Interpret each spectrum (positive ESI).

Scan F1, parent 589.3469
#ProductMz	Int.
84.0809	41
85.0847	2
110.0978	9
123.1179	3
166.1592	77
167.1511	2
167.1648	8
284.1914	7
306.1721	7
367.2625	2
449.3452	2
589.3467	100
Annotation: Likely formula C30H50N2O8 ([M+Na]+, ion C30H50N2NaO8+). Another ion of the same compound would help confirm this. Estimated probability 0.83. Eluted at 128 s.
Peak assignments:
- 84.0809: C5H10N+
- 166.1592: C11H20N+
- 589.3467: precursor

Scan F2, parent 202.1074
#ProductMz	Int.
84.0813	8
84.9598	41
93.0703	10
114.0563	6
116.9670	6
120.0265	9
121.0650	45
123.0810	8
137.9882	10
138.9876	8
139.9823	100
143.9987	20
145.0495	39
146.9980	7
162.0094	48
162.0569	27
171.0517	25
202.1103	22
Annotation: Tentative composition C9H16NO4+. Much of the strong signal is not assigned to this ion. Eluted at 133 s.

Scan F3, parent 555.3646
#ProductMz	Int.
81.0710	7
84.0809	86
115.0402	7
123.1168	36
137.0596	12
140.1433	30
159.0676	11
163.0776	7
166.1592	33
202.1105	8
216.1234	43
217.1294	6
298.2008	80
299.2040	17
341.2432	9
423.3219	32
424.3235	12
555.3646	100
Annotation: Likely formula C29H50N2O8 ([M+H]+, ion C29H51N2O8+). Estimated probability 0.87. Eluted at 133 s.
Peak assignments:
- 84.0809: C5H10N+
- 123.1168: C9H15+
- 137.0596: C8H9O2+
- 140.1433: C9H18N+
- 159.0676: C10H9NO+•
- 166.1592: C11H20N+
- 216.1234: C10H18NO4+
- 298.2008: C16H28NO4+
- 341.2432: C18H33N2O4+
- 423.3219: C24H43N2O4+
- 555.3646: precursor

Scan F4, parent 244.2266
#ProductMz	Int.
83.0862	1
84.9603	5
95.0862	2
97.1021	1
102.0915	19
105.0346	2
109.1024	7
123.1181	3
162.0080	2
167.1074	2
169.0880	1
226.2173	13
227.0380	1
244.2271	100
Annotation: Composition C14H30NO2+; not identified further. Estimated probability 0.96. Eluted at 134 s.
Peak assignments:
- 83.0862: C6H11+
- 95.0862: C7H11+
- 97.1021: C7H13+
- 102.0915: C5H12NO+
- 226.2173: C14H28NO+
- 244.2271: precursor

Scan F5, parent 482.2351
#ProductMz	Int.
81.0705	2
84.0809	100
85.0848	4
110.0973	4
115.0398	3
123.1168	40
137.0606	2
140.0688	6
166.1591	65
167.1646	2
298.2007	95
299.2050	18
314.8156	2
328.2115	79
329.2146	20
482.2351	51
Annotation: Likely formula C22H37NO9 ([M+Na]+, ion C22H37NNaO9+). Another ion of the same compound would help confirm this. Estimated probability 0.80. Eluted at 134 s.
Peak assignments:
- 84.0809: C5H10N+
- 110.0973: C7H12N+
- 123.1168: C9H15+
- 140.0688: C5H11NNaO2+
- 166.1591: C11H20N+
- 298.2007: C16H28NO4+
- 328.2115: C17H30NO5+
- 482.2351: precursor

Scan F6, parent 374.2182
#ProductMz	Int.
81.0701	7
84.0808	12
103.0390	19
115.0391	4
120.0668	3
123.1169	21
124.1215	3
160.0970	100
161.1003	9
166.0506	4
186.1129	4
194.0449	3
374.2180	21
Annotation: Ranked ion formulas (unconfirmed): C18H32NO7+ 0.88. Assuming C18H32NO7+: fragments: 186.1129 C9H16NO3+, 166.0506 C8H8NO3+, 160.0970 C7H14NO3+, 123.1169 C9H15+, 103.0390 C4H7O3+, 81.0701 C6H9+. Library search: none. Eluted at 134 s.

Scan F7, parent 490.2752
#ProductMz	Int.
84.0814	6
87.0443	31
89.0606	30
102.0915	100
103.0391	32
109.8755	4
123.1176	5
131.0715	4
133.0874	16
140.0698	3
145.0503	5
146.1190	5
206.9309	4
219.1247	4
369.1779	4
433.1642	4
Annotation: Low-mass fragments fit 103.0391 C4H7O3+, 102.0915 C5H12NO+, 89.0606 C4H9O2+, 87.0443 C4H7O2+, 84.0814 C5H10N+. No formula scored well. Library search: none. Eluted at 135 s.

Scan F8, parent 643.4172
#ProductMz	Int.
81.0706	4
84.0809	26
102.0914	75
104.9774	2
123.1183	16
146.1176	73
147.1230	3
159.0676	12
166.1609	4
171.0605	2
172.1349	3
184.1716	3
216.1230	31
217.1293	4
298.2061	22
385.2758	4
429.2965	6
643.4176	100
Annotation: Tentative composition C33H59N2O10+. Estimated probability 0.59. Eluted at 139 s.
Peak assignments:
- 81.0706: C6H9+
- 84.0809: C5H10N+
- 102.0914: C5H12NO+
- 146.1176: C7H16NO2+
- 159.0676: C10H9NO+•
- 216.1230: C10H18NO4+
- 429.2965: C22H41N2O6+
- 643.4176: precursor

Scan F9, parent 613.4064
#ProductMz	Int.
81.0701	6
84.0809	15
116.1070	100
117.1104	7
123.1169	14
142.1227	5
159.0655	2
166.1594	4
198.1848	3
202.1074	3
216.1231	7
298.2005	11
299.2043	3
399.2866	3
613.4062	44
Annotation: Likely formula C32H56N2O9 ([M+H]+, ion C32H57N2O9+). Estimated probability 0.78. Eluted at 144 s.
Peak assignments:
- 81.0701: C6H9+
- 84.0809: C5H10N+
- 116.1070: C6H14NO+
- 123.1169: C9H15+
- 142.1227: C8H16NO+
- 216.1231: C10H18NO4+
- 298.2005: C16H28NO4+
- 613.4062: precursor

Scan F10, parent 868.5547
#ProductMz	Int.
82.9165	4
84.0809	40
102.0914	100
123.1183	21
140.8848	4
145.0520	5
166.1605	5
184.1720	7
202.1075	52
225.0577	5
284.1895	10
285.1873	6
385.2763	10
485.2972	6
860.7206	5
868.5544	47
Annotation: Low-mass fragments fit 102.0914 C5H12NO+, 84.0809 C5H10N+. No formula scored well. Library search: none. Eluted at 149 s.

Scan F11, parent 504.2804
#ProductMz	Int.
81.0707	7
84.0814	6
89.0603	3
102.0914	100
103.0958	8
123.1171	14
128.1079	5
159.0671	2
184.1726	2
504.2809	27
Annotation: Low-mass fragments fit 123.1171 C9H15+, 84.0814 C5H10N+, 81.0707 C6H9+. No formula scored well. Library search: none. Eluted at 157 s.

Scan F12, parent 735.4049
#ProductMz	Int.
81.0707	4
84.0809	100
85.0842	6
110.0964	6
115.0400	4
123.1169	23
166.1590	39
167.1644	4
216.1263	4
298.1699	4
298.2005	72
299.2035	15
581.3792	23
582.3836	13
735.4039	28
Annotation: Low-mass fragments fit 166.1590 C11H20N+, 123.1169 C9H15+, 110.0964 C7H12N+, 84.0809 C5H10N+. No formula scored well. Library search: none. Eluted at 160 s.

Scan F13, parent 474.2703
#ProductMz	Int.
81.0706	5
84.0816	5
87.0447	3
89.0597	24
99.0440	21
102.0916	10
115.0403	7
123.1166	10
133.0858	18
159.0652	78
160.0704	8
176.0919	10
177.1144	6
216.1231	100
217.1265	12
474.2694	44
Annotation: Tentative composition C23H40NO9+. A better scan would help confirm this. Estimated probability 0.73. Eluted at 163 s.
Peak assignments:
- 81.0706: C6H9+
- 84.0816: C5H10N+
- 89.0597: C4H9O2+
- 99.0440: C5H7O2+
- 102.0916: C5H12NO+
- 123.1166: C9H15+
- 133.0858: C6H13O3+
- 159.0652: C7H11O4+
- 176.0919: C7H14NO4+
- 216.1231: C10H18NO4+
- 474.2694: precursor
Structure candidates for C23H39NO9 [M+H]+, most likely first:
- COC(=O)CCC(=O)OCCOCCN1C(C)(C)CC(OC(=O)CCC(=O)OC)CC1(C)C (in silico) (0.14)
- none of these (0.86)

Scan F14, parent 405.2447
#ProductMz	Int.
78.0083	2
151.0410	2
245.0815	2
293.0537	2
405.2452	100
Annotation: Likely formula C21H34F2O5 ([M+H]+, ion C21H35F2O5+). A better scan would help confirm this. Estimated probability 0.83. Eluted at 166 s.
Peak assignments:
- 151.0410: C5H8FO4+
- 245.0815: C11H14FO5+
- 405.2452: precursor
Structure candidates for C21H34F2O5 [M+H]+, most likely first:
- cobiprostone, CCC(C)CC(F)(F)C1(O)CCC2C(CC(=O)C2CCCCCCC(=O)O)O1 (0.39)
- CCCCC(F)(F)C1(O)CC(C)C2C(CC(=O)C2CCCCCCC(=O)O)O1 (0.05)
- none of these (0.56)

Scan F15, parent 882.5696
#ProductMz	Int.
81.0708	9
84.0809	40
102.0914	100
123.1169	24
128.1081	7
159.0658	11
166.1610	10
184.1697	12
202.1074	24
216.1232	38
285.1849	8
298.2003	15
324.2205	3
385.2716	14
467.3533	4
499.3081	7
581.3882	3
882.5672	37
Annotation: Low-mass fragments fit 123.1169 C9H15+, 102.0914 C5H12NO+, 84.0809 C5H10N+. No formula scored well. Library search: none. Eluted at 169 s.

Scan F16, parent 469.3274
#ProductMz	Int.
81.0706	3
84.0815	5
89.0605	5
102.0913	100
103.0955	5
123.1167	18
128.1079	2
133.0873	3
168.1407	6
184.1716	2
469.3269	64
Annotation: Tentative composition C25H45N2O6+. Estimated probability 0.52. Eluted at 174 s.
Peak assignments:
- 84.0815: C5H10N+
- 102.0913: C5H12NO+
- 123.1167: C9H15+
- 469.3269: precursor

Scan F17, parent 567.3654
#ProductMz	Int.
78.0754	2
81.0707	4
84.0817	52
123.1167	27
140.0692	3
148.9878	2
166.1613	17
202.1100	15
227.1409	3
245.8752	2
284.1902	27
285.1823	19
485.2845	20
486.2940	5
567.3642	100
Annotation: Low-mass fragments fit 123.1167 C9H15+, 84.0817 C5H10N+, 81.0707 C6H9+. No formula scored well. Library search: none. Eluted at 176 s.

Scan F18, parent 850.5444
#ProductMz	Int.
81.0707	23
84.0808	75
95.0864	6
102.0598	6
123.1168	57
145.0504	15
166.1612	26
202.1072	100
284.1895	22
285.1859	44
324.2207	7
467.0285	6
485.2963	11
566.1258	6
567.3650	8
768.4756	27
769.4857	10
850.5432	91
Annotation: Low-mass fragments fit 123.1168 C9H15+, 95.0864 C7H11+, 84.0808 C5H10N+, 81.0707 C6H9+. No formula scored well. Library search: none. Eluted at 180 s.

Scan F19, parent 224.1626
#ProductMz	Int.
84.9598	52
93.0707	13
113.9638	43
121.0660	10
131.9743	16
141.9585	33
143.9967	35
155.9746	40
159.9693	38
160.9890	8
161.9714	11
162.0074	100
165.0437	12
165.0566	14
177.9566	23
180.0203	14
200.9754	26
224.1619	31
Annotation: Composition C11H23NNaO2+; not identified further. Another ion of the same compound would help confirm this. Much of the strong signal is not assigned to this ion. Eluted at 182 s.

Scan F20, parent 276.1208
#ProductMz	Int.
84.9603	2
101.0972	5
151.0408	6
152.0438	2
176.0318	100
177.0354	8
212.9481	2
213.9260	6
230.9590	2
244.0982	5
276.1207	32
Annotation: Likely formula C13H19NO4 ([M+Na]+, ion C13H19NNaO4+). Estimated probability 0.71. Eluted at 184 s.
Peak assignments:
- 176.0318: C7H7NNaO3+
- 276.1207: precursor

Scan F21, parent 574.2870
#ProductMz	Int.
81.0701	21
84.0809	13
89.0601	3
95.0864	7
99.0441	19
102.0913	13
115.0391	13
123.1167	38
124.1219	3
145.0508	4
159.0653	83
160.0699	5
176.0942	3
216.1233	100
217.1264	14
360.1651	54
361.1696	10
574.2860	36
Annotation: Tentative composition C27H44NO12+. Estimated probability 0.78. Eluted at 188 s.
Peak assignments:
- 81.0701: C6H9+
- 84.0809: C5H10N+
- 95.0864: C7H11+
- 99.0441: C5H7O2+
- 102.0913: C5H12NO+
- 115.0391: C5H7O3+
- 123.1167: C9H15+
- 159.0653: C7H11O4+
- 216.1233: C10H18NO4+
- 360.1651: C16H26NO8+
- 574.2860: precursor

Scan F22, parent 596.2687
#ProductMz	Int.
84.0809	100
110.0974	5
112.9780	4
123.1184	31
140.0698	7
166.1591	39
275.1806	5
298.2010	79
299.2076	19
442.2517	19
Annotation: Tentative composition C27H43NNaO12+. Another ion of the same compound would help confirm this. Estimated probability 0.76. Eluted at 188 s.
Peak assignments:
- 84.0809: C5H10N+
- 110.0974: C7H12N+
- 140.0698: C7H10NO2+
- 166.1591: C11H20N+
- 275.1806: C21H23+
- 298.2010: C16H28NO4+

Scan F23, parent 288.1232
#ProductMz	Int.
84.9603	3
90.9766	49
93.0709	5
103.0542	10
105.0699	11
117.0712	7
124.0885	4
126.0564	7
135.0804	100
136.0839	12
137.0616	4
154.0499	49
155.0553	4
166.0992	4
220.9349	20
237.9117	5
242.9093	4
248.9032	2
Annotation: Likely formula C16H17NO4 ([M+H]+, ion C16H18NO4+). Estimated probability 0.86. Eluted at 193 s.
Peak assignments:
- 103.0542: C8H7+
- 105.0699: C8H9+
- 135.0804: C9H11O+
- 154.0499: C7H8NO3+

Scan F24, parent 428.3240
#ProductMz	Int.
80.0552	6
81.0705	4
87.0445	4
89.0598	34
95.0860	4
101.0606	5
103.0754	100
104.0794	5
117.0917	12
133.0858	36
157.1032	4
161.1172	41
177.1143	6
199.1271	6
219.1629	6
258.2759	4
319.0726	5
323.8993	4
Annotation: Likely formula C20H42O8 ([M+NH4]+, ion C20H46NO8+). Class: Glycerolipids. Estimated probability 0.90. Eluted at 197 s.
Peak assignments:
- 89.0598: C4H9O2+
- 101.0606: C5H9O2+
- 103.0754: C5H11O2+
- 117.0917: C6H13O2+
- 133.0858: C6H13O3+
- 161.1172: C8H17O3+

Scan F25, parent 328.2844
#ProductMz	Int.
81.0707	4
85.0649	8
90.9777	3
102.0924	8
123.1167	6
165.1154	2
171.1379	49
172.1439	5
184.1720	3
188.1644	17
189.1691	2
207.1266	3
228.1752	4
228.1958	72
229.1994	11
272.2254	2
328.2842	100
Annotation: Likely formula C19H37NO3 ([M+H]+, ion C19H38NO3+). Estimated probability 0.77. Eluted at 212 s.
Peak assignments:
- 81.0707: C6H9+
- 85.0649: C5H9O+
- 123.1167: C9H15+
- 171.1379: C10H19O2+
- 188.1644: C10H22NO2+
- 228.1958: C13H26NO2+
- 328.2842: precursor

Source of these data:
Organism: Zea mays with Bacillus subtilis
Instrument: Q-Exactive
Preparation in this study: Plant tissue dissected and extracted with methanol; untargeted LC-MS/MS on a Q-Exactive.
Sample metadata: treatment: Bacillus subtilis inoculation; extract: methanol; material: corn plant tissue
Study: Corn-Bacillus Interaction V
